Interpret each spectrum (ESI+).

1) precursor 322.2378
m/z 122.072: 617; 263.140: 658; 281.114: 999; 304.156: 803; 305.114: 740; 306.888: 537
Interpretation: Best ion formula, uncertain: C19H32NO3+. Retention 1.8 min.

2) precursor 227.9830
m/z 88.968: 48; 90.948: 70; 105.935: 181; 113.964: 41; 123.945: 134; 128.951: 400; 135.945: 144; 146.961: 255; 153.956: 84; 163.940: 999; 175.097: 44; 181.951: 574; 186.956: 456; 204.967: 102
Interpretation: Likely inorganic or metal-containing ion. Retention 1.9 min.

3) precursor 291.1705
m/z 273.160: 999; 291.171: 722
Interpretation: [M+H]+ of C16H22N2O3; a weak lead is Procaterol, CCC(NC(C)C)C(O)c1ccc(O)c2nc(O)ccc12 or something close to it. Retention 2.0 min.
Structure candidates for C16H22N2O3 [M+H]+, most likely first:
  Procaterol, CCC(NC(C)C)C(O)c1ccc(O)c2nc(O)ccc12 (0.39)
  CC1CC23NC4CCN2C(=O)CCC32C(CC(=O)C42)C1O (in silico) (0.03)
  something else (0.58)
Annotated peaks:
  291.171: C16H23N2O3+ precursor
  273.160: C16H21N2O2+ (H2O lost)

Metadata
Source given for the study: environmental samples
Instrument: Q Exactive
Preparation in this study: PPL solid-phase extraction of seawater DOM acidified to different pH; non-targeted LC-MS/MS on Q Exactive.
Sample metadata: extract: PPL solid-phase extraction at pH 4; treatment: sample pH 4 before extraction; setting: coastal pier, seawater; material: seawater dissolved organic matter
Dataset: Non-targted LC-MS/MS of SIO Pier DOM samples pH-opti
